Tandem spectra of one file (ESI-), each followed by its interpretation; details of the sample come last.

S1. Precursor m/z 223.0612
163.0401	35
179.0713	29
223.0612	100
Ion formula C11H11O5-; adduct and structure open. Estimated probability 1.00.
Peak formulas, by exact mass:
- 163.0401 = C9H7O3- loss of C2H4O2
- 179.0713 = C10H11O3- loss of CO2
- 223.0612 = C11H11O5- (precursor)

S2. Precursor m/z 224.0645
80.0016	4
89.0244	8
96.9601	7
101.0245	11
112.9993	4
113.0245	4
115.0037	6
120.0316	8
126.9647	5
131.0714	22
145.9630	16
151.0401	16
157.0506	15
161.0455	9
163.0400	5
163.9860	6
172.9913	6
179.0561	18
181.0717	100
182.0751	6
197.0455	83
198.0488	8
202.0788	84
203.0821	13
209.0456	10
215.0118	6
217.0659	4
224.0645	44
Ion formula C11H11O5-; adduct and structure open. What was isolated is the M+1 isotope of that ion.

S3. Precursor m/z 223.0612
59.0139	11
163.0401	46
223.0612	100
Ion formula C11H11O5-; adduct and structure open. Estimated probability 1.00.
Peak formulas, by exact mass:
- 59.0139 = C2H3O2- loss of C9H8O3
- 163.0401 = C9H7O3- loss of C2H4O2
- 223.0612 = C11H11O5- (precursor)

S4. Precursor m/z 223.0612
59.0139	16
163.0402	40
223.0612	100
Ion formula C11H11O5-; adduct and structure open. Estimated probability 1.00.
Peak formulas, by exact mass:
- 59.0139 = C2H3O2- loss of C9H8O3
- 163.0402 = C9H7O3- loss of C2H4O2
- 223.0612 = C11H11O5- (precursor)

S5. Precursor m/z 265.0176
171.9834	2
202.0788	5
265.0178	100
C12H9O5S-; most likely C12H10O5S as [M-H]-. No structure assigned.

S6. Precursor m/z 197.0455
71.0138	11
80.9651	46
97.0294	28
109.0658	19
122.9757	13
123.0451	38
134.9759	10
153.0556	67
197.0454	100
C9H9O5-; most likely C9H10O5 as [M-H]-. No structure assigned. Estimated probability 0.77.
Peak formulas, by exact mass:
- 71.0138 = C3H3O2- loss of C6H6O3
- 97.0294 = C5H5O2- loss of C4H4O3
- 109.0658 = C7H9O- loss of C2O4
- 123.0451 = C7H7O2- loss of C2H2O3
- 153.0556 = C8H9O3- loss of CO2
- 197.0454 = C9H9O5- (precursor)

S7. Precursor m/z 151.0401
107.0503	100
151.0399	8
C8H7O3-; most likely C8H8O3 as [M-H]-. No structure assigned. This scan alone may not settle the call. Estimated probability 0.92.
Possible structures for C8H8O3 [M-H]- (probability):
- 4-hydroxyphenylacetic acid, O=C(O)Cc1ccc(O)cc1: 0.17
- Mandelic acid, O=C(O)C(O)c1ccccc1: 0.03
- not listed: 0.80
Peak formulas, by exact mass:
- 107.0503 = C7H7O- loss of CO2
- 151.0399 = C8H7O3- (precursor)

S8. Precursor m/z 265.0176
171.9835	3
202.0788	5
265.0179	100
C12H9O5S-; most likely C12H10O5S as [M-H]-. No structure assigned.
